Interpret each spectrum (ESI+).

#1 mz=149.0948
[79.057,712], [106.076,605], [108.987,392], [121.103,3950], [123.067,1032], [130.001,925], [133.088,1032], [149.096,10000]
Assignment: Ion formula probably C10H13O+. Possibly formed in the source. RT 3.1 min.

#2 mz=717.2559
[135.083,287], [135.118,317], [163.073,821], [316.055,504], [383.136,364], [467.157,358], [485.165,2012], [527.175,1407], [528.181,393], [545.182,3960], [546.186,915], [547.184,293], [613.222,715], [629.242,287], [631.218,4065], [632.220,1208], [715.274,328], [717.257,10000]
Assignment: Low-mass fragments fit 135.118 C10H15+. No formula scored well. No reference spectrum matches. RT 3.4 min.

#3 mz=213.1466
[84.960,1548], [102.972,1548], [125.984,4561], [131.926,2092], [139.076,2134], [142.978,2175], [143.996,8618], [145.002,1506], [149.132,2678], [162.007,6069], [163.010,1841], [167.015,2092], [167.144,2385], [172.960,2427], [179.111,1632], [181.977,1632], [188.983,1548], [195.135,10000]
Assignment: Mass differences fit H2O to 195.135. Low-mass fragments fit 149.132 C11H17+. No formula scored well. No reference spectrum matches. RT 5.5 min.

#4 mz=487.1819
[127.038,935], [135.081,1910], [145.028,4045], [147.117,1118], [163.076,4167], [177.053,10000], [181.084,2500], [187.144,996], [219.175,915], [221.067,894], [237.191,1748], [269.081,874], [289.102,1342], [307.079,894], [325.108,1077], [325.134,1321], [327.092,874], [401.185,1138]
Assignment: Mass differences fit C12H20O10 to 163.076. Low-mass fragments fit 147.117 C11H15+. No formula scored well. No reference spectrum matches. RT 3.4 min.

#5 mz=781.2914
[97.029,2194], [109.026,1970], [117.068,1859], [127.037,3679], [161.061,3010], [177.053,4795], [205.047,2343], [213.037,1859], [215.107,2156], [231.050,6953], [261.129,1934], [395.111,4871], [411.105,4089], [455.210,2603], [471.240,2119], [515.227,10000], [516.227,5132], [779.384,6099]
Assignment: Ion formula probably C37H49O18+. This ion alone may not settle the call. (p = 0.79). RT 4.6 min.
Peak assignments: 515.227 C28H35O9+ | 455.210 C19H35O12+ | 395.111 C22H19O7+ | 261.129 C19H17O+ | 231.050 C9H11O7+ | 215.107 C14H15O2+ | 177.053 C10H9O3+ | 97.029 C5H5O2+

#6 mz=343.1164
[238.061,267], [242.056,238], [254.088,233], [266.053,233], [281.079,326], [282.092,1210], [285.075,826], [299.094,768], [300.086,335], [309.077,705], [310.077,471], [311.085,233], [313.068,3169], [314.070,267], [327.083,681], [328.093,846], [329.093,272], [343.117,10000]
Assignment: Ion C19H19O6+, likely [M+H]+ of C19H18O6; structure open. This scan alone may not settle the call. (p = 0.85). RT 5.3 min.
Peak assignments: 343.117 precursor | 327.083 C18H15O6+ (CH4 lost) | 313.068 C17H13O6+ (C2H6 lost) | 309.077 C18H13O5+ (CH6O lost) | 285.075 C16H13O5+ (C3H6O lost) | 281.079 C17H13O4+ (C2H6O2 lost)

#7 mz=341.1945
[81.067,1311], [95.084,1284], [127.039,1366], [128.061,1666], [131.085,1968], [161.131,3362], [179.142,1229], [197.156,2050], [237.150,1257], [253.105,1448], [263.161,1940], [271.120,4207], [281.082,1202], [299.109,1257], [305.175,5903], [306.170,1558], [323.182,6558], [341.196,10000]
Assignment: Ion formula probably C18H29O6+. (p = 0.57). RT 4.3 min.
Peak assignments: 341.196 precursor | 323.182 C18H27O5+ (H2O lost) | 305.175 C18H25O4+ (2 H2O lost) | 271.120 C13H19O6+ (C5H10 lost) | 253.105 C13H17O5+ (C5H12O lost) | 237.150 C14H21O3+ | 179.142 C12H19O+ | 161.131 C12H17+ | 131.085 C10H11+ | 127.039 C6H7O3+

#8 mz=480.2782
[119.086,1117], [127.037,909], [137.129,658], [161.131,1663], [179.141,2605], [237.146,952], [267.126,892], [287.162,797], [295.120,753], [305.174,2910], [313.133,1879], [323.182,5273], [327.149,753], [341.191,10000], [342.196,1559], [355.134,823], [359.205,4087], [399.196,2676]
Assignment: Low-mass fragments fit 119.086 C9H11+. No formula scored well. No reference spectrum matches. RT 4.4 min.

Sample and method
Species: Citrus sinensis
Instrument: maXis 4G
Preparation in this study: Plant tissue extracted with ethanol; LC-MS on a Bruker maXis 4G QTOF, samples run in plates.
Sample metadata: hlb disease rating: 3; genotype: rootstock: Swingle; strain: Valencia; material: Leaf
Project: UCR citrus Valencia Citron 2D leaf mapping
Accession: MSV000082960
